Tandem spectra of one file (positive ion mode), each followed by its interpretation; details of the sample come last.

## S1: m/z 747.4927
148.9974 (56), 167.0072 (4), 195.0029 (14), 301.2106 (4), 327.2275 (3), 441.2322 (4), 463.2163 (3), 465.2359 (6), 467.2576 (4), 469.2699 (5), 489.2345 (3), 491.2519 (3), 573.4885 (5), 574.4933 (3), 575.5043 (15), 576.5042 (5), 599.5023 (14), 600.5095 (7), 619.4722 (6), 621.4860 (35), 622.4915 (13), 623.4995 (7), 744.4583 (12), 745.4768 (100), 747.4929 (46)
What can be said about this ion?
Composition C41H73NaO8P+; not identified further. Likely class: Glycerophospholipids. (p = 0.95). RT = 11.9 min.
Peak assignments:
148.9974 C2H7NaO4P+
167.0072 C2H9NaO5P+
195.0029 C3H9NaO6P+
465.2359 C23H39NaO6P+
623.4995 C39H68NaO4+
747.4929 C41H73NaO8P+ precursor

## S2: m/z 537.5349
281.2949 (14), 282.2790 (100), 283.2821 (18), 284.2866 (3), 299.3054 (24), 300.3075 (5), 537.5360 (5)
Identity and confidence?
Tentatively N-[2-(hexadecanoylamino)ethyl]hexadecanamide, CCCCCCCCCCCCCCCC(=O)NCCNC(=O)CCCCCCCCCCCCCCC or a related isomer (C34H68N2O2, [M+H]+). Likely class: Fatty Acyls. (p = 0.68). RT = 12.0 min.
Ranked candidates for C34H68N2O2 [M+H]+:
0.68 N-[2-(hexadecanoylamino)ethyl]hexadecanamide, CCCCCCCCCCCCCCCC(=O)NCCNC(=O)CCCCCCCCCCCCCCC
0.32 something else
Peak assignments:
281.2949 C18H37N2+
282.2790 C18H36NO+
299.3054 C18H39N2O+
537.5360 C34H69N2O2+ precursor

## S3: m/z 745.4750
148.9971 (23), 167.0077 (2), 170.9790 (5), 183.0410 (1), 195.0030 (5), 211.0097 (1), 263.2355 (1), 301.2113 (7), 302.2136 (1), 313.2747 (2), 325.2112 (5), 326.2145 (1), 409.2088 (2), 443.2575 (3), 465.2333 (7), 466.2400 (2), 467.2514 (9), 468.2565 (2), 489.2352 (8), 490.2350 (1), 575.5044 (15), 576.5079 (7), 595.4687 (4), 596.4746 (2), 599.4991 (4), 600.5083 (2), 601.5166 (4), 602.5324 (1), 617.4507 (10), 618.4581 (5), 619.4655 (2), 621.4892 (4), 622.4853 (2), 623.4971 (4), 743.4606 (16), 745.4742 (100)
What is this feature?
Likely formula C41H71O8P ([M+Na]+, ion C41H71NaO8P+). A better scan would help confirm this. (p = 0.73). RT = 12.2 min.
Ranked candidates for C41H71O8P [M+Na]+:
0.30 CCC=CCC=CCC=CCCCCCCCC(=O)OC(COC(=O)CCCCCCCC=CCC=CCCCCC)COP(=O)(O)OCC
0.70 something else
Peak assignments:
148.9971 C2H7NaO4P+
167.0077 C2H9NaO5P+
195.0030 C3H9NaO6P+
313.2747 C19H37O3+
443.2575 C23H40O6P+
467.2514 C23H41NaO6P+
489.2352 C25H39NaO6P+
599.4991 C37H68NaO4+
621.4892 C39H66NaO4+
623.4971 C39H68NaO4+
745.4742 C41H71NaO8P+ precursor

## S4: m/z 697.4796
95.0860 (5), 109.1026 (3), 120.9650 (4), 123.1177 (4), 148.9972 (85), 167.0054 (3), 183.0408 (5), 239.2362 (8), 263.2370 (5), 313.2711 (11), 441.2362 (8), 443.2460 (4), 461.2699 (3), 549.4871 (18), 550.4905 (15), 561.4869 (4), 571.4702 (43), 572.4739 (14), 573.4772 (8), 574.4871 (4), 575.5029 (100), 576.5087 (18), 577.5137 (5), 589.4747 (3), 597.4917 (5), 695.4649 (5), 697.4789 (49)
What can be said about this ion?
Likely formula C37H71O8P ([M+Na]+, ion C37H71NaO8P+). Likely class: Glycerophospholipids. A better scan would help confirm this. (p = 0.72). RT = 12.4 min.
Ranked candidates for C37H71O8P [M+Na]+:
0.29 CCCCCCC=CCCCCCCCC(=O)OC(COC(=O)CCCCCCCCCCCCCCC)COP(=O)(O)OCC
0.04 CCCCCCCCC=CCCCCCCCC(=O)OC(COC(=O)CCCCCCCCCCCCC)COP(=O)(O)OCC
0.67 something else
Peak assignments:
95.0860 C7H11+
148.9972 C2H7NaO4P+
239.2362 C16H31O+
263.2370 C18H31O+
441.2362 C21H39NaO6P+
571.4702 C35H64NaO4+
575.5029 C35H68NaO4+
697.4789 C37H71NaO8P+ precursor

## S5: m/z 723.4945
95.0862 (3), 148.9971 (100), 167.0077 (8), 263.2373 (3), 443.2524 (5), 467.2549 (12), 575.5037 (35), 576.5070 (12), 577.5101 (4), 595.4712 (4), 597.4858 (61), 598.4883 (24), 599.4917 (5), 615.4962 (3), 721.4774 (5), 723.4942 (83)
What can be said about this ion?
Tentatively CCCCCC=CCC=CCCCCCCCC(=O)OCC(COP(=O)(O)OCC)OC(=O)CCCCCCCCCCCCCCC or a related isomer (C39H73O8P, [M+Na]+). Likely class: Glycerophospholipids. (p = 0.53). RT = 12.5 min.
Ranked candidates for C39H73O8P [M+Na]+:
0.30 1-palmitoyl-2-linoleoyl-glycero-3-phosphoethanol, CCCCCC=CCC=CCCCCCCCC(=O)OC(COC(=O)CCCCCCCCCCCCCCC)COP(=O)(O)OCC
0.20 CCCCCC=CCC=CCCCCCCCC(=O)OCC(COP(=O)(O)OCC)OC(=O)CCCCCCCCCCCCCCC
0.04 CCCCCC=CCC=CCCCCCCCC(=O)OC(COC(=O)C(C)CCCCCCCCCCCCC)COP(=O)(O)OCC
0.46 something else
Peak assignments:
148.9971 C2H7NaO4P+
167.0077 C2H9NaO5P+
443.2524 C21H41NaO6P+
467.2549 C23H41NaO6P+
723.4942 C39H73NaO8P+ precursor

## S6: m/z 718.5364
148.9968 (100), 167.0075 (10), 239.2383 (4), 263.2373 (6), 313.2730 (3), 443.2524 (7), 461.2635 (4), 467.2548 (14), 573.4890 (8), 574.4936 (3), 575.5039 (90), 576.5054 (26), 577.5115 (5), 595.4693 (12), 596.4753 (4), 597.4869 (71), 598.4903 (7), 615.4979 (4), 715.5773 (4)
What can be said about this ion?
Composition C39H77NO8P+; not identified further. Likely class: Glycerophospholipids. (p = 0.93). RT = 12.6 min.
Peak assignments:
239.2383 C16H31O+
263.2373 C18H31O+
461.2635 C23H42O7P+
573.4890 C37H65O4+
575.5039 C37H67O4+
595.4693 C32H68O7P+
597.4869 C32H70O7P+
615.4979 C39H67O5+

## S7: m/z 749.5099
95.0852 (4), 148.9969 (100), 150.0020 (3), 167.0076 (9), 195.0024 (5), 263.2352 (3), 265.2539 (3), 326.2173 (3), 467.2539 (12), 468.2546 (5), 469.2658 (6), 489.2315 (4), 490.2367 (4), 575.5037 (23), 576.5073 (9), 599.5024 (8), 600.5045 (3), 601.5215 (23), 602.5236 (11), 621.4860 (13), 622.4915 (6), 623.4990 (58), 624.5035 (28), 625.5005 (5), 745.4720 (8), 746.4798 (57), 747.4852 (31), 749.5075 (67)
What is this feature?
Tentatively CCCCCC=CCC=CCCCCCCCC(=O)OC(COC(=O)CCCCCCCC=CCCCCCCCC)COP(=O)(O)OCC or a related isomer (C41H75O8P, [M+Na]+). Likely class: Glycerophospholipids. (p = 0.51). RT = 12.7 min.
Ranked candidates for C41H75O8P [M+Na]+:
0.51 CCCCCC=CCC=CCCCCCCCC(=O)OC(COC(=O)CCCCCCCC=CCCCCCCCC)COP(=O)(O)OCC
0.08 CCC=CCC=CCC=CCCCCCCCCCC(=O)OC(COC(=O)CCCCCCCCCCCCCCC)COP(=O)(O)OCC
0.04 CCCC=CCC=CCCCCCCCC(=O)OC(COC(=O)CCCCCCCCCC=CCCCCCCCC)COP(=O)(O)OCC
0.37 something else
Peak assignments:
148.9969 C2H7NaO4P+
167.0076 C2H9NaO5P+
195.0024 C3H9NaO6P+
469.2658 C23H43NaO6P+
601.5215 C39H69O4+
749.5075 C41H75NaO8P+ precursor

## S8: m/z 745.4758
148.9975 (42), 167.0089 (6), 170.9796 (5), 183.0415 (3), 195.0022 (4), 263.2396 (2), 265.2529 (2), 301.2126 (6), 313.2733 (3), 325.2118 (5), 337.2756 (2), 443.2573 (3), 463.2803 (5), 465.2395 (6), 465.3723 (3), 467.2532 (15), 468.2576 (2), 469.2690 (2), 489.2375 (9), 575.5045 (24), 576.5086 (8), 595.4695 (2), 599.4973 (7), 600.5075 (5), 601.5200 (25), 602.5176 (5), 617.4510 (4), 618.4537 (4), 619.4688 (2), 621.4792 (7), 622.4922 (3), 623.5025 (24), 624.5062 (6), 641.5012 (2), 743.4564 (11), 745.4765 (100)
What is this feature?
Likely formula C41H71O8P ([M+Na]+, ion C41H71NaO8P+). Likely class: Glycerophospholipids. A better scan would help confirm this. (p = 0.79). RT = 12.7 min.
Ranked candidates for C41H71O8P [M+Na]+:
0.30 CCC=CCC=CCC=CCCCCCCCC(=O)OC(COC(=O)CCCCCCCC=CCC=CCCCCC)COP(=O)(O)OCC
0.70 something else
Peak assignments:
148.9975 C2H7NaO4P+
167.0089 C2H9NaO5P+
195.0022 C3H9NaO6P+
265.2529 C18H33O+
301.2126 C18H30NaO2+
313.2733 C19H37O3+
337.2756 C21H37O3+
443.2573 C23H40O6P+
489.2375 C25H39NaO6P+
623.5025 C39H68NaO4+
745.4765 C41H71NaO8P+ precursor

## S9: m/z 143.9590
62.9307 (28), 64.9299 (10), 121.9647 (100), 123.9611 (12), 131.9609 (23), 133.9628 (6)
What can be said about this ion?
Likely inorganic or metal-containing ion. (p = 0.80). RT = 12.9 min

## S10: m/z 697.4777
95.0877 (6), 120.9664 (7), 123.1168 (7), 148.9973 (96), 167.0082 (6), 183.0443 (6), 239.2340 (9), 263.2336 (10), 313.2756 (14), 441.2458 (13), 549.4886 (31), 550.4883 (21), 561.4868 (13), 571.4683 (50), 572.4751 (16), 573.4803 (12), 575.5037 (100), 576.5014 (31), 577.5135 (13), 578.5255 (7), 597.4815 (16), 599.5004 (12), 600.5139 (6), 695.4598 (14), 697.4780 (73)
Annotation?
Likely formula C39H69O8P ([M+H]+, ion C39H70O8P+). Likely class: Glycerophospholipids. A better scan would help confirm this. (p = 0.85). RT = 13.0 min.
Peak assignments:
123.1168 C9H15+
183.0443 C12H7O2+
313.2756 C19H37O3+
549.4886 C35H65O4+
561.4868 C36H65O4+
571.4683 C37H63O4+
575.5037 C37H67O4+
599.5004 C39H67O4+ (H3PO4 lost)
697.4780 C39H70O8P+ precursor

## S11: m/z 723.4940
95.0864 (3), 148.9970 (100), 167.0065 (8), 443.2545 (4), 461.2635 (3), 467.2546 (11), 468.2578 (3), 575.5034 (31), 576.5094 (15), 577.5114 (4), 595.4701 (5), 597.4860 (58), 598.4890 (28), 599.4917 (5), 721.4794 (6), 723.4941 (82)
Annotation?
Tentatively CCCCCC=CCC=CCCCCCCCC(=O)OCC(COP(=O)(O)OCC)OC(=O)CCCCCCCCCCCCCCC or a related isomer (C39H73O8P, [M+Na]+). Likely class: Glycerophospholipids. (p = 0.53). RT = 13.0 min.
Ranked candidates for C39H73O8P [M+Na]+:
0.30 1-palmitoyl-2-linoleoyl-glycero-3-phosphoethanol, CCCCCC=CCC=CCCCCCCCC(=O)OC(COC(=O)CCCCCCCCCCCCCCC)COP(=O)(O)OCC
0.20 CCCCCC=CCC=CCCCCCCCC(=O)OCC(COP(=O)(O)OCC)OC(=O)CCCCCCCCCCCCCCC
0.04 CCCCCC=CCC=CCCCCCCCC(=O)OC(COC(=O)C(C)CCCCCCCCCCCCC)COP(=O)(O)OCC
0.46 something else
Peak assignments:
148.9970 C2H7NaO4P+
467.2546 C23H41NaO6P+
723.4941 C39H73NaO8P+ precursor

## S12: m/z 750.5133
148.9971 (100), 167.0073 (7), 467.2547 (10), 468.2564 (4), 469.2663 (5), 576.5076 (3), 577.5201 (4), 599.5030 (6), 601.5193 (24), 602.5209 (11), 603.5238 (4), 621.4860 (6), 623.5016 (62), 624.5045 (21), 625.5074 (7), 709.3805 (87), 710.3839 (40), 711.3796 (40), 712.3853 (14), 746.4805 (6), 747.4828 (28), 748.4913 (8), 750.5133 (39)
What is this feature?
[M+Na]+ of C41H75O8P; probably CCC=CCC=CCC=CCCCCCCCCCC(=O)OC(COC(=O)CCCCCCCCCCCCCCC)COP(=O)(O)OCC or a near isomer. Likely class: Glycerophospholipids. The selected precursor is its M+1 isotope peak. (p = 0.82). RT = 13.0 min

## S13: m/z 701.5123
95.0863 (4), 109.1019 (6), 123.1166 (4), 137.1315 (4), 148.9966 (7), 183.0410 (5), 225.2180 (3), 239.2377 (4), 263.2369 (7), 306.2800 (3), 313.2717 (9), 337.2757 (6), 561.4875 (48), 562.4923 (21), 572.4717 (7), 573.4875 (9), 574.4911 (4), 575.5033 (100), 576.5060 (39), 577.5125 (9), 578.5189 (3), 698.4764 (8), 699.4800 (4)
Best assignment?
Tentatively 1-palmitoyl-2-linoleoyl-glycero-3-phosphoethanol, CCCCCC=CCC=CCCCCCCCC(=O)OC(COC(=O)CCCCCCCCCCCCCCC)COP(=O)(O)OCC or a related isomer (C39H73O8P, [M+H]+). Likely class: Glycerophospholipids. (p = 0.53). RT = 13.0 min.
Ranked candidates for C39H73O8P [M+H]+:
0.53 1-palmitoyl-2-linoleoyl-glycero-3-phosphoethanol, CCCCCC=CCC=CCCCCCCCC(=O)OC(COC(=O)CCCCCCCCCCCCCCC)COP(=O)(O)OCC
0.13 CCCCCC=CCC=CCCCCCCCC(=O)OCC(COP(=O)(O)OCC)OC(=O)CCCCCCCCCCCCCCC
0.03 CCCCCC=CCC=CCCCCCCCC(=O)OC(COC(=O)C(C)CCCCCCCCCCCCC)COP(=O)(O)OCC
0.31 something else
Peak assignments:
95.0863 C7H11+
109.1019 C8H13+
137.1315 C10H17+
183.0410 C5H12O5P+
239.2377 C16H31O+
263.2369 C18H31O+
313.2717 C19H37O3+
337.2757 C21H37O3+
561.4875 C36H65O4+
573.4875 C37H65O4+
575.5033 C37H67O4+

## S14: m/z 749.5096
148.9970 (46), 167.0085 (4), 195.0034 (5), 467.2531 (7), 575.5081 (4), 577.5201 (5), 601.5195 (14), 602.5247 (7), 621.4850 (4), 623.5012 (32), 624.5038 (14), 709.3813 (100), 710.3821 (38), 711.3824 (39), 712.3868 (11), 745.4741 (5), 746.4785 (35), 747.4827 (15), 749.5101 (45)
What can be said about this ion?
Composition C41H75NaO8P+; not identified further. Some main peaks are unassigned, so the spectrum may be mixed. RT = 13.1 min

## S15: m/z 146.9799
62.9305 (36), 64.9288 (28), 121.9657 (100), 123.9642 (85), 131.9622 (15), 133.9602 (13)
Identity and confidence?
Likely inorganic or metal-containing ion. (p = 0.80). RT = 13.1 min

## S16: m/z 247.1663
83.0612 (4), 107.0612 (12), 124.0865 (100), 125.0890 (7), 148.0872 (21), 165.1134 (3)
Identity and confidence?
Ion formula probably C12H19N6+. (p = 0.74). RT = 13.2 min.
Peak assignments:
107.0612 C6H7N2+
124.0865 C6H10N3+
148.0872 C8H10N3+ (C4H9N3 lost)

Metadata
Organism or sample type: Grifola frondosa
Acquired on: maXis
Run details: extract: ethanol-water (19:1); setting: solid material, frozen; material: Mushrooms_raw; food category: food_source_fungi; method: C18 reverse phase UHPLC, ESI positive, Bruker maXis impact HD
Data set: GFOP - Food - Beverage - Data set 1
MassIVE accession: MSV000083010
